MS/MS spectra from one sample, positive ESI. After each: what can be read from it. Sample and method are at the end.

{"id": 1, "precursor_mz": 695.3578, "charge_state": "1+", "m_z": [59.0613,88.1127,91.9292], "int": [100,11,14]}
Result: Fragments with one fitting formula: 88.1127 C5H14N+, 59.0613 C2H7N2+. Observed at 11.5 min.

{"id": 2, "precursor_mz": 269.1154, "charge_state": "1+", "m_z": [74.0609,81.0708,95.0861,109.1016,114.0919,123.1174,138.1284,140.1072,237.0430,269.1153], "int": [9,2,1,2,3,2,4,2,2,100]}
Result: Fragments with one fitting formula: 95.0861 C7H11+, 81.0708 C6H9+, 74.0609 C3H8NO+. Observed at 2.0 min.

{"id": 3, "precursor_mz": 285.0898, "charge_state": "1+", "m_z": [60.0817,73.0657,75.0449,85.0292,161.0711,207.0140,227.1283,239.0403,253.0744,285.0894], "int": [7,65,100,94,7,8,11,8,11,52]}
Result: Fragments with one fitting formula: 85.0292 C4H5O2+, 75.0449 C3H7O2+, 60.0817 C3H10N+. Candidate ion formulas, none certain: C12H17N2O4S+ 0.32. Observed at 1.9 min.

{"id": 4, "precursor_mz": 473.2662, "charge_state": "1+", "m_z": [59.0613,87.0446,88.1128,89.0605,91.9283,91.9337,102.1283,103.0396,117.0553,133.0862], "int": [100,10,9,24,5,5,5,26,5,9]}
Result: Fragments with one fitting formula: 117.0553 C5H9O3+, 103.0396 C4H7O3+, 102.1283 C6H16N+, 89.0605 C4H9O2+, 88.1128 C5H14N+, 87.0446 C4H7O2+, 59.0613 C2H7N2+. Observed at 1.7 min.

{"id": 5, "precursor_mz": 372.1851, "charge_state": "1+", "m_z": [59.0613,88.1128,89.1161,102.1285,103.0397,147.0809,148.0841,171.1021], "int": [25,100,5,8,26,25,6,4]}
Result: Fragments with one fitting formula: 103.0397 C4H7O3+, 102.1285 C6H16N+, 88.1128 C5H14N+, 59.0613 C2H7N2+. Observed at 1.9 min.

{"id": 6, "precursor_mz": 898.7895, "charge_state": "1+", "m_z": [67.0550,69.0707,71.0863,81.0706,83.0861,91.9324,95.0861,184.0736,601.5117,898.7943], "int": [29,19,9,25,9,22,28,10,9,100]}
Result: Fragments with one fitting formula: 95.0861 C7H11+, 83.0861 C6H11+, 81.0706 C6H9+, 71.0863 C5H11+, 69.0707 C5H9+, 67.0550 C5H7+. Observed at 17.1 min.

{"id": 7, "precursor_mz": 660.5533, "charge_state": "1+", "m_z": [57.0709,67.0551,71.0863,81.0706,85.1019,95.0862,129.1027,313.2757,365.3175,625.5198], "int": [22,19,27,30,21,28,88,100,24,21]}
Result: Ion C41H74NO5+, likely [M+NH4]+ of C41H70O5; structure open. Class: Glycerolipids. This scan alone may not settle the call. Confidence 0.91. Observed at 13.6 min.
Annotated peaks: 57.0709 C4H9+; 67.0551 C5H7+; 71.0863 C5H11+; 81.0706 C6H9+; 85.1019 C6H13+; 95.0862 C7H11+; 313.2757 C19H37O3+; 625.5198 C41H69O4+ loss of H2O + NH3

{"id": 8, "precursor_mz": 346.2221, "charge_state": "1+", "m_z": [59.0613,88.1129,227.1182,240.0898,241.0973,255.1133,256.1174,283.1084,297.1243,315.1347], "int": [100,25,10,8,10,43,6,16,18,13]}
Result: Tentative composition C17H32NO6+. The call may need more than this one scan. Much of the strong signal is not assigned to this ion. Observed at 1.9 min.

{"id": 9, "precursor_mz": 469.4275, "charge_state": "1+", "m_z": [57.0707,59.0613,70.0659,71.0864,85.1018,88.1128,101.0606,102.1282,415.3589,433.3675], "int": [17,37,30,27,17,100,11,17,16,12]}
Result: Fragments with one fitting formula: 102.1282 C6H16N+, 88.1128 C5H14N+, 85.1018 C6H13+, 71.0864 C5H11+, 70.0659 C4H8N+, 59.0613 C2H7N2+, 57.0707 C4H9+. Observed at 5.8 min.

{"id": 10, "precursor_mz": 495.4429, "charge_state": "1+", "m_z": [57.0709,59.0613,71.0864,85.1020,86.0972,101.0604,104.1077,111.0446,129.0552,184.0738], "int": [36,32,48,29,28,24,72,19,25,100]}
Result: Fragments with one fitting formula: 104.1077 C5H14NO+, 86.0972 C5H12N+, 85.1020 C6H13+, 71.0864 C5H11+, 59.0613 C2H7N2+, 57.0709 C4H9+. Observed at 5.2 min.

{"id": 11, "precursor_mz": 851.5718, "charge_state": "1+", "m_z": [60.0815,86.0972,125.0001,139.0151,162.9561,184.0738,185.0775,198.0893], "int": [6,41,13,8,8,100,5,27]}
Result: Fragments with one fitting formula: 86.0972 C5H12N+, 60.0815 C3H10N+. Observed at 13.1 min.

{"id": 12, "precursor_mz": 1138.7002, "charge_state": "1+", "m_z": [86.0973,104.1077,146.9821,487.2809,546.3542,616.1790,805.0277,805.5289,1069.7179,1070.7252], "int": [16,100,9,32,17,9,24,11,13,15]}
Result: Fragments with one fitting formula: 104.1077 C5H14NO+, 86.0973 C5H12N+. Observed at 4.9 min.

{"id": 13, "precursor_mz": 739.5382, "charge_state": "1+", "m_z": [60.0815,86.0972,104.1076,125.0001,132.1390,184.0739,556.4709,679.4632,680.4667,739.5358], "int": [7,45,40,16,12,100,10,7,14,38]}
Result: Tentative composition C41H76N2O7P+. Another ion of the same compound would help confirm this. Confidence 0.80. Observed at 12.4 min.
Annotated peaks: 60.0815 C3H10N+; 86.0972 C5H12N+; 104.1076 C5H14NO+; 132.1390 C7H18NO+; 680.4667 C38H67NO7P+ loss of C3H9N; 739.5358 C41H76N2O7P+ precursor

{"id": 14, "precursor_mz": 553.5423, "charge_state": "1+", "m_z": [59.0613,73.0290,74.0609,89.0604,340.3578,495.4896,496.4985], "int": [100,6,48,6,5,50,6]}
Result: Fragments with one fitting formula: 89.0604 C4H9O2+, 74.0609 C3H8NO+, 73.0290 C3H5O2+, 59.0613 C2H7N2+. Observed at 11.4 min.

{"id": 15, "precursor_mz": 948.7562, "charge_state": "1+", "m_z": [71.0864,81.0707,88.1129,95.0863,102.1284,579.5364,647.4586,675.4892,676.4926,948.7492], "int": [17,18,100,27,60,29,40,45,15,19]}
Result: Fragments with one fitting formula: 102.1284 C6H16N+, 95.0863 C7H11+, 88.1129 C5H14N+, 81.0707 C6H9+, 71.0864 C5H11+. Observed at 16.6 min.

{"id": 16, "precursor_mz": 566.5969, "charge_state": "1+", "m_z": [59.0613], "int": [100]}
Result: Fragments with one fitting formula: 59.0613 C2H7N2+. Candidate ion formulas, none certain: C36H76N3O+ 0.15. Observed at 14.5 min.

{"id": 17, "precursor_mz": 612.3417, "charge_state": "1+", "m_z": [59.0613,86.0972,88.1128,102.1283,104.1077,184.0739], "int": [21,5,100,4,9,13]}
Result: Fragments with one fitting formula: 104.1077 C5H14NO+, 88.1128 C5H14N+, 59.0613 C2H7N2+. Observed at 2.4 min.

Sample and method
Species: Homo sapiens
Acquired on: Q-Exactive
Preparation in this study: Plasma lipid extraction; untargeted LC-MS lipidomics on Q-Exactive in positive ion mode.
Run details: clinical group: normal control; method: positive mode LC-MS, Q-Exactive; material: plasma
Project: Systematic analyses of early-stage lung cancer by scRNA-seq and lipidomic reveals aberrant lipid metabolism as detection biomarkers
